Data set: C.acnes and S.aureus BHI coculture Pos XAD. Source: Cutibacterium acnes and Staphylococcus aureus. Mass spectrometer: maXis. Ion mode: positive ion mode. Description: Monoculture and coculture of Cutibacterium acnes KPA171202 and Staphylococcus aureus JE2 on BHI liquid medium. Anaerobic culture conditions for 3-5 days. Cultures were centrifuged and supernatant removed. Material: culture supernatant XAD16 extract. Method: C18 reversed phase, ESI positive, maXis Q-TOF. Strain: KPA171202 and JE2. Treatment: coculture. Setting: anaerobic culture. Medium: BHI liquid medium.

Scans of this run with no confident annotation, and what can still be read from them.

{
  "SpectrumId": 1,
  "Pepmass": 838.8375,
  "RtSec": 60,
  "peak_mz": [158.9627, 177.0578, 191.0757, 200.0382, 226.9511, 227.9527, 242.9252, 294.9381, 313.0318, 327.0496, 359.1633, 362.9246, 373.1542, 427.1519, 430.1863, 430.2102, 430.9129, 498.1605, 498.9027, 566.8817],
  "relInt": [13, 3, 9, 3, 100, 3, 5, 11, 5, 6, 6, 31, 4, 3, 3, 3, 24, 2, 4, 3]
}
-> Reads as salt cluster ion (C12H8O20F6Na11+).

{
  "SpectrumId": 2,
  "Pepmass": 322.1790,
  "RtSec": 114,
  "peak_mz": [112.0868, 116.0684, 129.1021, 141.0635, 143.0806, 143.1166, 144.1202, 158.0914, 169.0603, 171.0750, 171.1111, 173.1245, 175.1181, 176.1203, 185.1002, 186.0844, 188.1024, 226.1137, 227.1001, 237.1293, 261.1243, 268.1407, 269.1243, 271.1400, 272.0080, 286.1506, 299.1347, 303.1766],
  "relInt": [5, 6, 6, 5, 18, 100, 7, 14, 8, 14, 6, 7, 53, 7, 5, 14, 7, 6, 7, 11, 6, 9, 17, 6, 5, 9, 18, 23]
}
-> Low-mass fragments fit 158.0914 C6H12N3O2+, 143.0806 C6H11N2O2+, 129.1021 C6H13N2O+.

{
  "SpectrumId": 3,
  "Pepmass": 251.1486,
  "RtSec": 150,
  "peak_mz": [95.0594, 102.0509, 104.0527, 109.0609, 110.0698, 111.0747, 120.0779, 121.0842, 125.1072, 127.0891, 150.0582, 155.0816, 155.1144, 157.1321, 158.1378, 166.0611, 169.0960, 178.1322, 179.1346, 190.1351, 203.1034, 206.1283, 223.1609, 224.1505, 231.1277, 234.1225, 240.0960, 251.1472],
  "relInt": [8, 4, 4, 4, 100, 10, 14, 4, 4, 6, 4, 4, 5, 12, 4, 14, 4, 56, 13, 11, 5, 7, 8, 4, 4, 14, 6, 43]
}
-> Precursor loses NH3 to 234.1225. Low-mass fragments fit 95.0594 C5H7N2+.

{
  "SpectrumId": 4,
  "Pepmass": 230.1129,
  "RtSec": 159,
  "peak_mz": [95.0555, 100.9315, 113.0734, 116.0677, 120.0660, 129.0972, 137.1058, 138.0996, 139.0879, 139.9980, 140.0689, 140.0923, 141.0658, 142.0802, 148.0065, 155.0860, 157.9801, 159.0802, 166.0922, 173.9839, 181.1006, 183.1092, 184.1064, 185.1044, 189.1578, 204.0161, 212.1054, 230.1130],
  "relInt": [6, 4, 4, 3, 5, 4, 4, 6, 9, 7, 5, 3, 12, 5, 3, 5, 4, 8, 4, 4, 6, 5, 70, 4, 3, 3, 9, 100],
  "label": ["", "", "", "", "C4H10NO3+", "", "", "", "", "", "", "", "C6H9N2O2+", "", "", "", "", "", "", "", "", "", "C8H14N3O2+", "", "", "", "", "C9H16N3O4+ precursor"]
}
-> Ion formula probably C9H16N3O4+. This spectrum alone may not be enough to confirm it.

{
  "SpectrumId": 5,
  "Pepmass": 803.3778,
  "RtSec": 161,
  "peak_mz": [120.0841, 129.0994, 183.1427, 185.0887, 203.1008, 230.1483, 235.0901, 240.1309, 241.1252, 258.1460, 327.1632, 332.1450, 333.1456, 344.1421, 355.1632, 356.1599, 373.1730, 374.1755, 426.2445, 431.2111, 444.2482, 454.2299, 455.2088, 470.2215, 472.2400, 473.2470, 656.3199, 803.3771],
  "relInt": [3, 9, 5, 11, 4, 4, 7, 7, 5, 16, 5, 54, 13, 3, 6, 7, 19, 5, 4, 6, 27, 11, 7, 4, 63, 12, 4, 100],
  "label": ["", "", "", "", "", "C10H20N3O3+", "", "", "", "C12H16N7+", "", "", "", "", "", "", "", "", "", "", "C24H34N3O5+", "", "", "", "", "", "", "C33H55N8O15+ precursor"]
}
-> Ion formula probably C33H55N8O15+.
Possible structures for C33H54N8O15 [M+H]+ (probability): 0.12 CC(C)C(NC(=O)C(CC(=O)O)NC(=O)C(CCC(=O)O)NC(=O)C(N)CCCCN)C(=O)N1CCCC1C(=O)NC(CO)C(=O)NC(CCC(=O)O)C(=O)O (in silico); 0.88 not listed

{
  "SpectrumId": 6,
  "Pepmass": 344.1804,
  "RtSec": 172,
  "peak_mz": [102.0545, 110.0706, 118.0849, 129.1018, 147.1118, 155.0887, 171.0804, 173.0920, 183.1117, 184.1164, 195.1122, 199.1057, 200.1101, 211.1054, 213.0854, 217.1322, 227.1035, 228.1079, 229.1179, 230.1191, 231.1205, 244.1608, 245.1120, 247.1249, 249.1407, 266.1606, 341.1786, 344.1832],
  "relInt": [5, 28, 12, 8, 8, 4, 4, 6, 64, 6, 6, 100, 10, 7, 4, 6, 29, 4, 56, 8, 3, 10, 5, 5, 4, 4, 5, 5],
  "label": ["C4H8NO2+", "C5H8N3+", "C5H12NO2+", "C6H13N2O+", "C6H15N2O2+", "", "", "C7H13N2O3+", "C9H15N2O2+", "", "C10H15N2O2+", "", "", "", "", "C13H17N2O+", "C13H13N3O+•", "", "C10H17N2O4+", "", "", "", "C10H17N2O5+", "", "", "C11H24NO6+", "", "C15H26N3O6+ precursor"]
}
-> Likely formula C15H25N3O6 ([M+H]+, ion C15H26N3O6+). Likely class: Carboxylic acids and derivatives.

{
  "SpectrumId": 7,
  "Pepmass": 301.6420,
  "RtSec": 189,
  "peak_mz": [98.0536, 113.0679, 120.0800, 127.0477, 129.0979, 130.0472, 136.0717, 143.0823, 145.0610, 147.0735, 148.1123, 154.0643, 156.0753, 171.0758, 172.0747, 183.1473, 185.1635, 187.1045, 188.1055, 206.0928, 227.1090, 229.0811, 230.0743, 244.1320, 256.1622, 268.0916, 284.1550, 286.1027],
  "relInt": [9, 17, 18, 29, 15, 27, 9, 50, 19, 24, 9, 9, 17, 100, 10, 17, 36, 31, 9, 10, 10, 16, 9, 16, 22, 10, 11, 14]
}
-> No annotation.

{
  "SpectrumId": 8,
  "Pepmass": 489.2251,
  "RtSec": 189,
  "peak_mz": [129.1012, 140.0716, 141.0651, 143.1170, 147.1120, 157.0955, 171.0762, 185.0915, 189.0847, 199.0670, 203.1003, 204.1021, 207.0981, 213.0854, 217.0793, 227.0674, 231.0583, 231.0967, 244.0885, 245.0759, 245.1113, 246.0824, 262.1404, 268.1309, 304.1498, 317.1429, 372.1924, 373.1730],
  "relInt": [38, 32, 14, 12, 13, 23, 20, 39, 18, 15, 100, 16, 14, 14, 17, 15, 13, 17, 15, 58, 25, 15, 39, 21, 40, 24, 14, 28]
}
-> Low-mass fragments fit 147.1120 C6H15N2O2+, 141.0651 C6H9N2O2+.

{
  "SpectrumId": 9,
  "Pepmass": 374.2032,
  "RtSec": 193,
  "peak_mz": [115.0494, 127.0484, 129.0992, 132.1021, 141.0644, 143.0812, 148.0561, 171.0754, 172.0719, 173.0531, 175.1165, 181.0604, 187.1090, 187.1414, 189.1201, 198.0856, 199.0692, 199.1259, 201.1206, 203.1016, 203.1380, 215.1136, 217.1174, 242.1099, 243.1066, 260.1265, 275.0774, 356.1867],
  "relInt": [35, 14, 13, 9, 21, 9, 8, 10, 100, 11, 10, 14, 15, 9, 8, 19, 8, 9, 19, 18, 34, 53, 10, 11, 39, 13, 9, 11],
  "label": ["C4H7N2O2+", "", "", "C6H14NO2+", "", "C6H11N2O2+", "", "C7H11N2O3+", "C6H10N3O3+", "", "", "C8H9N2O3+", "C11H13N3+•", "", "", "C8H12N3O3+", "", "", "", "C8H15N2O4+", "C9H19N2O3+", "C8H15N4O3+", "", "C5H16N5O6+", "C9H15N4O4+", "C13H16N4O2+•", "", ""]
}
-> Ion formula probably C15H28N5O6+.
Possible structures for C15H27N5O6 [M+H]+ (probability): 0.11 CC(C)CC(NC(=O)C(C)NC(=O)CNC(=O)CNC(=O)CN)C(=O)O (in silico); 0.89 not listed

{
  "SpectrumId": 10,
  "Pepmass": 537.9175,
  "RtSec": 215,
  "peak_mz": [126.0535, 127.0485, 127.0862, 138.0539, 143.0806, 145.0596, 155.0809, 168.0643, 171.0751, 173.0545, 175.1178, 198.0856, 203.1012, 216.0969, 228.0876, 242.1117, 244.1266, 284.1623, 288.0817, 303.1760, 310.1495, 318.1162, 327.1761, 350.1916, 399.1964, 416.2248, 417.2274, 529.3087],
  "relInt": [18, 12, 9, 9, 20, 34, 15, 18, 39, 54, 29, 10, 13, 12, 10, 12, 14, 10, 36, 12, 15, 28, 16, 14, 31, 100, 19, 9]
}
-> Low-mass fragments fit 173.0545 C6H9N2O4+, 145.0596 C5H9N2O3+, 143.0806 C6H11N2O2+.

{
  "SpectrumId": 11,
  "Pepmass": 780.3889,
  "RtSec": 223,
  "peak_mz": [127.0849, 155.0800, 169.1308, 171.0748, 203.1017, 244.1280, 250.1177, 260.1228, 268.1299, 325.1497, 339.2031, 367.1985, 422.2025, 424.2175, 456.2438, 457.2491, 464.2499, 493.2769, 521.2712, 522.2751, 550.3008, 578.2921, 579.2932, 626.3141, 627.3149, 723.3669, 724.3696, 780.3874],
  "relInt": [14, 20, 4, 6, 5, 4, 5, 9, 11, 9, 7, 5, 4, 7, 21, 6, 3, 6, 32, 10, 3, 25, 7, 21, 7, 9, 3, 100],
  "label": ["", "", "", "", "C8H15N2O4+", "C10H18N3O4+", "C12H16N3O3+", "C10H18N3O5+", "", "", "", "", "", "", "", "", "", "", "", "", "", "", "", "", "", "C32H51N8O11+", "", "C34H54N9O12+ precursor"]
}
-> Likely formula C34H53N9O12 ([M+H]+, ion C34H54N9O12+).
Possible structures for C34H53N9O12 [M+H]+ (probability): 0.19 CC(C)C(NC(=O)C1CCCN1C(=O)CNC(=O)C1CC(O)CN1C(=O)C1CCCN1C(=O)CN)C(=O)NCC(=O)N1CCCC1C(=O)NC(CO)C(=O)O (in silico); 0.81 not listed

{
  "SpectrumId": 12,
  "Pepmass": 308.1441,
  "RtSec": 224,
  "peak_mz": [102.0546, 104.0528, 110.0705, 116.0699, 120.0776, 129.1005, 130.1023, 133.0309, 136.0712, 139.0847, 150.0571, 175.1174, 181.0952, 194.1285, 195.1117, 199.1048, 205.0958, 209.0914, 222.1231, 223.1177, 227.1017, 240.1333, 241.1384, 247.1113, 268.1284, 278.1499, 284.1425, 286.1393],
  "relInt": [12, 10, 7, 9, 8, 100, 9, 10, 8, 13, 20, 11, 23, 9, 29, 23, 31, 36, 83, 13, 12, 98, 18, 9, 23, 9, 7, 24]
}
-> Low-mass fragments fit 116.0699 C5H10NO2+, 110.0705 C5H8N3+, 102.0546 C4H8NO2+.

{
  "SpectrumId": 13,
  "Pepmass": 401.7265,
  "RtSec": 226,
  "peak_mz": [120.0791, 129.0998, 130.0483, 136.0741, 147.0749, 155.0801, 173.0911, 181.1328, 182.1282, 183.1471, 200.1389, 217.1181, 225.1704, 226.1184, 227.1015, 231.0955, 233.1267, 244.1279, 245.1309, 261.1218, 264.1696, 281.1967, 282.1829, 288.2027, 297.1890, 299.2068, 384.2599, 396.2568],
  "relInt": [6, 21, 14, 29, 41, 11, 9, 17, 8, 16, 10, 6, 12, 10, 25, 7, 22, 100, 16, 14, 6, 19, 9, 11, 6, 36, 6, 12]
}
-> Low-mass fragments fit 173.0911 C7H13N2O3+, 147.0749 C5H11N2O3+.

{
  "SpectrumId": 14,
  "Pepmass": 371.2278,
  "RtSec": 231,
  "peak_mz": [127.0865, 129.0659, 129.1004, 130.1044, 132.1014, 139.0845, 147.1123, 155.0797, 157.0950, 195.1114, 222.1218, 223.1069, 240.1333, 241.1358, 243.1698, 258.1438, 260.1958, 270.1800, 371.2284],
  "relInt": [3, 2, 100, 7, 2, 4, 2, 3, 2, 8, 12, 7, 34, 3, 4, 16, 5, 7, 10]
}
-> The ion is C17H31N4O5+.

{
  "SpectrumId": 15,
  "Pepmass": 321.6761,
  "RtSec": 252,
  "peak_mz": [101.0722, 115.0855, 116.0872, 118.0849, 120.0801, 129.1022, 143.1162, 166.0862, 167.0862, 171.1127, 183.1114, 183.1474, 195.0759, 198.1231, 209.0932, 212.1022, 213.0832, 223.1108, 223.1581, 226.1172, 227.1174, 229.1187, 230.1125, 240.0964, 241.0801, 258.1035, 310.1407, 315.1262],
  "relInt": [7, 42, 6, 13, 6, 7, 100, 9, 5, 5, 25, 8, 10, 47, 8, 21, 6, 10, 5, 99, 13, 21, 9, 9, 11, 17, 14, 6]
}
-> Low-mass fragments fit 120.0801 C8H10N+, 118.0849 C5H12NO2+, 115.0855 C5H11N2O+.

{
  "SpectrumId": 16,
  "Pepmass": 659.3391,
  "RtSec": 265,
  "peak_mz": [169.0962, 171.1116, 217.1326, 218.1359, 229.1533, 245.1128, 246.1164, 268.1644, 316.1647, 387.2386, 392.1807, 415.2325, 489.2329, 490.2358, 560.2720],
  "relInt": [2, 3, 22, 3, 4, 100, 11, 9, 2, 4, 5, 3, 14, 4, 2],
  "label": ["", "", "C13H17N2O+", "", "C11H21N2O3+", "", "", "C13H22N3O3+", "", "", "C19H26N3O6+", "", "C24H33N4O7+", "", ""]
}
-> Likely CC(NC(=O)C(N)C(C)C)C(=O)N1CCCC1C(=O)NC(Cc1ccccc1)C(=O)N1CCCC1C(=O)NC(CCC(=O)O)C(=O)O or a close isomer (C32H46N6O9, [M+H]+). Likely class: Carboxylic acids and derivatives.
Possible structures for C32H46N6O9 [M+H]+ (probability): 0.80 CC(NC(=O)C(N)C(C)C)C(=O)N1CCCC1C(=O)NC(Cc1ccccc1)C(=O)N1CCCC1C(=O)NC(CCC(=O)O)C(=O)O; 0.20 not listed

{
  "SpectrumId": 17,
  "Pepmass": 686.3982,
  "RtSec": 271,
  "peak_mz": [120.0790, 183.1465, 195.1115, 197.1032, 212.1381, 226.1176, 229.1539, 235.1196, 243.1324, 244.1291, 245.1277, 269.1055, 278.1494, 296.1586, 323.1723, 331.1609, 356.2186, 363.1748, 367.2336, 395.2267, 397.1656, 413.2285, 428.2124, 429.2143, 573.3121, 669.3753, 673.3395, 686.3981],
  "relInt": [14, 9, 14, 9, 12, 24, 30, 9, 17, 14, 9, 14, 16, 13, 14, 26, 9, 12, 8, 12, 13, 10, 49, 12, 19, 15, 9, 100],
  "label": ["", "", "C10H15N2O2+", "C8H13N4O2+", "C10H18N3O2+", "C10H16N3O3+", "C11H21N2O3+", "", "C11H19N2O4+", "", "C14H17N2O2+", "C19H13N2+", "C14H20N3O3+", "", "", "", "", "", "", "", "C23H25O6+", "", "", "", "C27H41N8O6+", "", "", "C33H52N9O7+ precursor"]
}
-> Likely formula C33H51N9O7 ([M+H]+, ion C33H52N9O7+).
Possible structures for C33H51N9O7 [M+H]+ (probability): 0.48 CCC(C)C(NC(=O)C1CCCN1C(=O)C(Cc1ccccc1)NC(=O)C1CCCN1C(=O)CNC(=O)C(N)CCCNC(=N)N)C(=O)O; 0.52 not listed

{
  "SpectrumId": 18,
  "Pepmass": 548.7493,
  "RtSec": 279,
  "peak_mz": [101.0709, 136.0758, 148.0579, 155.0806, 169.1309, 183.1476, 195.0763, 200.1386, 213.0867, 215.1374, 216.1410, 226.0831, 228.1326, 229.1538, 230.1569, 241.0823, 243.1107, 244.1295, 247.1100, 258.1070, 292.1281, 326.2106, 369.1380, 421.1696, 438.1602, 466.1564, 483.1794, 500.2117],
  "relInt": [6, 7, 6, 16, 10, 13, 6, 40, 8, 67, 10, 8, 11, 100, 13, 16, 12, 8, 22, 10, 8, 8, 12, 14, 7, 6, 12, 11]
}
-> Low-mass fragments fit 136.0758 C8H10NO+, 101.0709 C4H9N2O+.

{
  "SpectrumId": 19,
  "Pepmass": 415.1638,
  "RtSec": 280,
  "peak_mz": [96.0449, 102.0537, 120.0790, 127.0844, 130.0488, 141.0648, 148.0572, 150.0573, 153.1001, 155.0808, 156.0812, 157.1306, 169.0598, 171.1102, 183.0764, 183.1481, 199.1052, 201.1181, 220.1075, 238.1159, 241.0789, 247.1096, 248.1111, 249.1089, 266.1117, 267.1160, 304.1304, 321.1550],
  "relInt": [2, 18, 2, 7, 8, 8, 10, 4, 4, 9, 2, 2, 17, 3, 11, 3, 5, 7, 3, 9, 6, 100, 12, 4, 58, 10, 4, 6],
  "label": ["", "C4H8NO2+", "", "", "C5H8NO3+", "C6H9N2O2+", "", "C5H12NO2S+", "", "C7H11N2O2+", "", "", "C7H9N2O3+", "", "C8H11N2O3+", "", "", "", "", "", "C14H13N2S+", "C10H19N2O3S+", "", "", "C12H16N3O4+", "", "", "C15H21N4O4+"]
}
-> Ion formula probably C17H27N4O6S+.
Possible structures for C17H26N4O6S [M+H]+ (probability): 0.11 CSCCC(NC(=O)C1CCCN1C(=O)CNC(=O)C1CCC(=O)N1)C(=O)O (in silico); 0.89 not listed
